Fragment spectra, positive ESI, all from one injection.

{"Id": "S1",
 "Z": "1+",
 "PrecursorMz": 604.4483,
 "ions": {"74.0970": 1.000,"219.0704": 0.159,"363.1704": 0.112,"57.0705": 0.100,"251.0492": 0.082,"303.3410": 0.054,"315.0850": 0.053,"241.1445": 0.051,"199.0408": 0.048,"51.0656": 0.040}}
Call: Small ions: 74.0970 C4H12N+, 57.0705 C4H9+. RT 6.2 min.

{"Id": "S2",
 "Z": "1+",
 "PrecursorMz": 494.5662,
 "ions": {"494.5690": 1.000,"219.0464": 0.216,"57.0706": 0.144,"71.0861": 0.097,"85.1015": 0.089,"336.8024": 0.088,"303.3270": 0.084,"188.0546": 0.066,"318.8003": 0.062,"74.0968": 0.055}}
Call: Ion formula C34H72N+; adduct and structure open. RT 6.9 min.

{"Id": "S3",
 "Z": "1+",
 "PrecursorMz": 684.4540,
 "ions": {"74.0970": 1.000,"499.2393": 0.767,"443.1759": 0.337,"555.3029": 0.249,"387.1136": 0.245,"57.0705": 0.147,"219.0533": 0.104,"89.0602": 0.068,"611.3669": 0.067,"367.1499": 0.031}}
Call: Small ions: 89.0602 C4H9O2+, 74.0970 C4H12N+, 57.0705 C4H9+. RT 6.2 min.

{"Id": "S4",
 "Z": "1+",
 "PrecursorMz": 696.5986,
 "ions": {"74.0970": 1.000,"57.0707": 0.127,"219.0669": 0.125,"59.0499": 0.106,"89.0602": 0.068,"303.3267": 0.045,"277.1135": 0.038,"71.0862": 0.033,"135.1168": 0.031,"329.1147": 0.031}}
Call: Small ions: 89.0602 C4H9O2+, 74.0970 C4H12N+. RT 5.9 min.

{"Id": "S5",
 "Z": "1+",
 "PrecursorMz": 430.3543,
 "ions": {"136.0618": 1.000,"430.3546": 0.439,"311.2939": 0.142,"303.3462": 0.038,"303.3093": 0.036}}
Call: Small ions: 136.0618 C5H6N5+. Possible markers: 136.0618 (protonated adenine). Tentative formulas, best first: C25H44N5O+ (score 0.35, explains 58%). RT 7.1 min.

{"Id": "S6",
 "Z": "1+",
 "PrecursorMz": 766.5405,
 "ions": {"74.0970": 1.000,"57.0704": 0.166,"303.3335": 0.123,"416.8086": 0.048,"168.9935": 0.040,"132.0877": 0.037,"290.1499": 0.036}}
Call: Small ions: 74.0970 C4H12N+, 57.0704 C4H9+. RT 6.4 min.

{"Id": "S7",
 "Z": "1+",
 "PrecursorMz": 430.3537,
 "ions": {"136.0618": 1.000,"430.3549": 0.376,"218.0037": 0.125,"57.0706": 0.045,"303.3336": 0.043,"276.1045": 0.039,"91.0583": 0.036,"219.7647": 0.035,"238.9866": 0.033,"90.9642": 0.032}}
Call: Small ions: 136.0618 C5H6N5+. Possible markers: 136.0618 (protonated adenine). Tentative formulas, best first: C25H44N5O+ (score 0.10, explains 35%). RT 6.6 min.

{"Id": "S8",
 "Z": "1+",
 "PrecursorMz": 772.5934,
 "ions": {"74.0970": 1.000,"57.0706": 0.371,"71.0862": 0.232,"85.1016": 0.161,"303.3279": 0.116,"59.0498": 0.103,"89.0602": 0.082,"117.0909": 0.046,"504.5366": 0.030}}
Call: Small ions: 89.0602 C4H9O2+, 85.1016 C6H13+, 74.0970 C4H12N+. RT 6.0 min.

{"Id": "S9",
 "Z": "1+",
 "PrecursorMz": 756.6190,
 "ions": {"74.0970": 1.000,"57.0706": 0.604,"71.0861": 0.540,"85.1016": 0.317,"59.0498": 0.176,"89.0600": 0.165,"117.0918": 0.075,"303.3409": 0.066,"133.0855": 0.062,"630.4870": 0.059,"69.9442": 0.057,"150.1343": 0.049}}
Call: Best ion formula, uncertain: C40H86NO11+. This spectrum alone may not be enough to confirm it. Confidence 0.58. RT 6.3 min.
Peaks:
57.0706 C4H9+
59.0498 C3H7O+
71.0861 C5H11+
85.1016 C6H13+
117.0918 C6H13O2+

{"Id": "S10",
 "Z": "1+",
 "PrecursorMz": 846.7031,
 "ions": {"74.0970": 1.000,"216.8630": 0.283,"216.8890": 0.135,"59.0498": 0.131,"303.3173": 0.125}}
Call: Small ions: 74.0970 C4H12N+, 59.0498 C3H7O+. RT 6.1 min.

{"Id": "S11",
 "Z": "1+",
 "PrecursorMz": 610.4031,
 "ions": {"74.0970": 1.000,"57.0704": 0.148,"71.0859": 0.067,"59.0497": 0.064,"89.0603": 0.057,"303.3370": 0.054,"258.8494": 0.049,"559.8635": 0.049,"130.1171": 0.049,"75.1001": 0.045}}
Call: Small ions: 89.0603 C4H9O2+, 74.0970 C4H12N+, 71.0859 C5H11+, 59.0497 C3H7O+, 57.0704 C4H9+. RT 6.0 min.

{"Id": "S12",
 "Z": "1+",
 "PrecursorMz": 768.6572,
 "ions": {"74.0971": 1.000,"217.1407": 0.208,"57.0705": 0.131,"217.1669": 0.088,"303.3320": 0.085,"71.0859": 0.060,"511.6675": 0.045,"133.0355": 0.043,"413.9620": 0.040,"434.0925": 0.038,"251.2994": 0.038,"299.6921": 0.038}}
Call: Small ions: 74.0971 C4H12N+, 71.0859 C5H11+, 57.0705 C4H9+. RT 6.3 min.

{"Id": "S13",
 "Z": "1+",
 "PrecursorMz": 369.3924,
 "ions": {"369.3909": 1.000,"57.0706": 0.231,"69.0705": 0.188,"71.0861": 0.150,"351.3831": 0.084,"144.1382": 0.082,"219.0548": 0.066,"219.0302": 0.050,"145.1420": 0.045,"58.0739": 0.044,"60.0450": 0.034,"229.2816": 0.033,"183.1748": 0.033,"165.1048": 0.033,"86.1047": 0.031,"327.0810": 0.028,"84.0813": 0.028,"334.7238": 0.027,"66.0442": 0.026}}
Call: Ion C24H50NO+, likely [M+H]+ of C24H49NO; structure open. The selected precursor is its M+1 isotope peak. Confidence 0.70. RT 6.5 min.

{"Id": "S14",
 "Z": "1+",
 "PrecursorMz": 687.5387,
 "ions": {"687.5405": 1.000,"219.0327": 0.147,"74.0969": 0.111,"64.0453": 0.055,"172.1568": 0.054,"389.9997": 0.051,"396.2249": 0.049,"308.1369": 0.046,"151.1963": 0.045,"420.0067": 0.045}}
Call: Best ion formula, uncertain: C37H76NaO9+. Another ion of the same compound would help confirm this. RT 6.6 min.

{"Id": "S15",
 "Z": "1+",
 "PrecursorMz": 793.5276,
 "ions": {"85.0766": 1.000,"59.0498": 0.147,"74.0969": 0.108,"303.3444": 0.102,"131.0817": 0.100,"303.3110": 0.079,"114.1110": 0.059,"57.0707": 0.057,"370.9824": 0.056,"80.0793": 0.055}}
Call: Small ions: 131.0817 C5H11N2O2+, 85.0766 C4H9N2+, 74.0969 C4H12N+. RT 5.7 min.

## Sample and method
Species: Staphylococcus
Instrument: Q Exactive HF
Study design: Butanol-extracted peptides from bacterial culture supernatants of Staphylococcus were analysed by non-targeted LC-MS/MS. The design includes heterologous expression of an antimicrobial peptide gene cluster and knockouts of individual cluster genes, plus cultures in different media.
Preparation in this study: Butanol extraction of culture supernatant; LC-MS/MS on Q Exactive HF.
Medium: BHI
Data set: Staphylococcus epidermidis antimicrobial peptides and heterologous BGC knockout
